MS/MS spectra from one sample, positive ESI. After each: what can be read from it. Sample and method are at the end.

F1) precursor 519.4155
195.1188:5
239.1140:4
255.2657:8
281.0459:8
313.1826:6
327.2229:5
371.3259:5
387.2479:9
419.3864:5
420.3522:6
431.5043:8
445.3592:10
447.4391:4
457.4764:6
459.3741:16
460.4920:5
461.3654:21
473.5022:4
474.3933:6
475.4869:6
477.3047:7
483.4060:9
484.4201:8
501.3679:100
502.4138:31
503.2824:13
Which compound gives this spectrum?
Best ion formula, uncertain: C31H55N2O4+. A better scan would help confirm this. RT = 5001 s

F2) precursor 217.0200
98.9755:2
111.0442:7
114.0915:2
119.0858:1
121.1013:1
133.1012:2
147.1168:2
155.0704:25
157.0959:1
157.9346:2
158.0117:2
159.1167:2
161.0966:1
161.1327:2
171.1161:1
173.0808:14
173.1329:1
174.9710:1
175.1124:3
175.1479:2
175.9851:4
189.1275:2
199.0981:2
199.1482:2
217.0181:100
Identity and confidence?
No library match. Formula: undetermined. RT = 5005 s

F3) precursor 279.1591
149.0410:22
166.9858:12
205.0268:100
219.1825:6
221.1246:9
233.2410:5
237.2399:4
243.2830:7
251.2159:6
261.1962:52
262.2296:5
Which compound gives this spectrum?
Composition C16H23O4+; not identified further. A better scan would help confirm this. Some main peaks are unassigned, so the spectrum may be mixed. RT = 5010 s

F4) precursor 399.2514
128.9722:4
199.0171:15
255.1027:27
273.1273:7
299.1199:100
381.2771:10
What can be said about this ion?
Composition C18H40O7P+; not identified further. A better scan would help confirm this. Some main peaks are unassigned, so the spectrum may be mixed. RT = 5014 s

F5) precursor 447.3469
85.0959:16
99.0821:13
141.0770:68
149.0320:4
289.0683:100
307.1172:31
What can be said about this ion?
Best ion formula, uncertain: C28H47O4+. A better scan would help confirm this. Some main peaks are unassigned, so the spectrum may be mixed. RT = 5018 s

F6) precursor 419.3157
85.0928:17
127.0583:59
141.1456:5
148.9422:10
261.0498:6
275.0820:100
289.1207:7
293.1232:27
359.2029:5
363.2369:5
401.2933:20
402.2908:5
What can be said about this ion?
Composition C26H43O4+; not identified further. A better scan would help confirm this. Some main peaks are unassigned, so the spectrum may be mixed. RT = 5021 s

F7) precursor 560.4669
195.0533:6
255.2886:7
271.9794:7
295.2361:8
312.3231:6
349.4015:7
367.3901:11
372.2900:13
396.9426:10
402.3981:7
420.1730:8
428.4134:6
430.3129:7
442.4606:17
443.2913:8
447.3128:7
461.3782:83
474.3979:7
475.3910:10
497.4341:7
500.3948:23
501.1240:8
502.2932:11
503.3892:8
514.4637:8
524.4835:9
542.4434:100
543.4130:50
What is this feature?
Best ion formula, uncertain: C35H62NO4+. A better scan would help confirm this. RT = 5024 s

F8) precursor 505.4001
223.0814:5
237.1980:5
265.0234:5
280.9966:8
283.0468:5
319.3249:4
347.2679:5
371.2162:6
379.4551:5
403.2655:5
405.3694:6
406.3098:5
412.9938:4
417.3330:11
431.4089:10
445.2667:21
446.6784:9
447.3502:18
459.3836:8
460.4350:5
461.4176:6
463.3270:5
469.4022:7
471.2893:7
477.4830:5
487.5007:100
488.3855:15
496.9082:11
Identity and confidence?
Best ion formula, uncertain: C30H53N2O4+. A better scan would help confirm this. RT = 5025 s

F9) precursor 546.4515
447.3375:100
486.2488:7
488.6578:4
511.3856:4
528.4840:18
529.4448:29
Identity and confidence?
Best ion formula, uncertain: C34H60NO4+. A better scan would help confirm this. RT = 5026 s

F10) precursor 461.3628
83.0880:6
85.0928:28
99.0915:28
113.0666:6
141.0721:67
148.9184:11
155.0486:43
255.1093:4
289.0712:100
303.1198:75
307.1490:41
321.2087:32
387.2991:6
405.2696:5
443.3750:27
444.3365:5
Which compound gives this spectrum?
Composition C29H49O4+; not identified further. A better scan would help confirm this. Some main peaks are unassigned, so the spectrum may be mixed. RT = 5027 s

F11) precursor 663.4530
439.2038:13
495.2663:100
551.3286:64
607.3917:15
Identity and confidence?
Assigned ions: 607.3917 C38H56O4P+, 551.3286 C34H48O4P+, 495.2663 C30H40O4P+, 439.2038 C26H32O4P+. [M+H]+ of C42H63O4P, probably Tris(2,4-di-tert-butylphenyl)phosphate, CC(C)(C)c1ccc(OP(=O)(Oc2ccc(C(C)(C)C)cc2C(C)(C)C)Oc2ccc(C(C)(C)C)cc2C(C)(C)C)c(C(C)(C)C)c1. Class: Organic phosphoric acids and derivatives. Confidence 0.80. RT = 5030 s.
Candidates for C42H63O4P [M+H]+, with the chance of each: Tris(2,4-di-tert-butylphenyl)phosphate, CC(C)(C)c1ccc(OP(=O)(Oc2ccc(C(C)(C)C)cc2C(C)(C)C)Oc2ccc(C(C)(C)C)cc2C(C)(C)C)c(C(C)(C)C)c1, p=80% | tris(3,5-ditert-butylphenyl) phosphate, CC(C)(C)c1cc(OP(=O)(Oc2cc(C(C)(C)C)cc(C(C)(C)C)c2)Oc2cc(C(C)(C)C)cc(C(C)(C)C)c2)cc(C(C)(C)C)c1, p=4% | not listed, p=16%

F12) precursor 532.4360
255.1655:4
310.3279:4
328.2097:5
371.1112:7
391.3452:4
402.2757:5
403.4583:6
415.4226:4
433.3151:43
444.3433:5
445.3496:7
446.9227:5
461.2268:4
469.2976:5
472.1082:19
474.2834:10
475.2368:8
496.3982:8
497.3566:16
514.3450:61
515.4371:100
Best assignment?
Best ion formula, uncertain: C33H58NO4+. A better scan would help confirm this. RT = 5044 s

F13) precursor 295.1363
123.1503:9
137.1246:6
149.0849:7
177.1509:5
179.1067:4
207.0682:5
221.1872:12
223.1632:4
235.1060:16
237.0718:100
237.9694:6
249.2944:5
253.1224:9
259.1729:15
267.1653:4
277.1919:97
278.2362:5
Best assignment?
Likely siloxane background ion. A better scan would help confirm this. Confidence 0.93. RT = 5048 s

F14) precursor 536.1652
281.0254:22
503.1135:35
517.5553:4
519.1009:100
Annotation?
Likely siloxane background ion. A better scan would help confirm this. Confidence 0.93. RT = 5054 s

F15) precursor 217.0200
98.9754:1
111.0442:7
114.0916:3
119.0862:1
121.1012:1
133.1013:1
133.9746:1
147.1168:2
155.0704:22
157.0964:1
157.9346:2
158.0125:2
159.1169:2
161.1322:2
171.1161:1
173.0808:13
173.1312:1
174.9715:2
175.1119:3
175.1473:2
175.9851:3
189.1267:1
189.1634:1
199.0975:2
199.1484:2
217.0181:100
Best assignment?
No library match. Formula: undetermined. RT = 5067 s

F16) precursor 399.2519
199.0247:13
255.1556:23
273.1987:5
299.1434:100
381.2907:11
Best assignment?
Composition C18H40O7P+; not identified further. A better scan would help confirm this. Some main peaks are unassigned, so the spectrum may be mixed. RT = 5076 s

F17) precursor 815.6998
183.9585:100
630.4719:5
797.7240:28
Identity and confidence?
Best ion formula, uncertain: C47H96N2O6P+. A better scan would help confirm this. Some main peaks are unassigned, so the spectrum may be mixed. RT = 5081 s

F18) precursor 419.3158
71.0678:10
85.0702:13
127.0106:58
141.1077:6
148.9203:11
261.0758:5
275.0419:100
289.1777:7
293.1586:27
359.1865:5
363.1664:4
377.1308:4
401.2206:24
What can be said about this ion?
Best ion formula, uncertain: C26H43O4+. A better scan would help confirm this. Some main peaks are unassigned, so the spectrum may be mixed. RT = 5083 s

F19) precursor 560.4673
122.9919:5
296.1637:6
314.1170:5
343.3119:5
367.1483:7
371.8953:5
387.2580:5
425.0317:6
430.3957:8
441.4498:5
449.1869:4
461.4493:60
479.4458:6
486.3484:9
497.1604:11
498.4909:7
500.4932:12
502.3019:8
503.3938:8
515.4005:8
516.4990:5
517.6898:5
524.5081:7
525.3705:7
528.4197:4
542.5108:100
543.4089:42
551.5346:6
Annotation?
Best ion formula, uncertain: C35H62NO4+. A better scan would help confirm this. Some main peaks are unassigned, so the spectrum may be mixed. RT = 5086 s

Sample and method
Organism or sample type: Mus musculus
Acquired on: LTQ Orbitrap Velos
Run details: method: lipidomics LC-MS/MS positive mode, LTQ Orbitrap Velos; material: lung; time: 2 days
Title: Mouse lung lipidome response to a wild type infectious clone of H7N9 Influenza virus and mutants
Keywords: omics, lipidomics, H7N9
MassIVE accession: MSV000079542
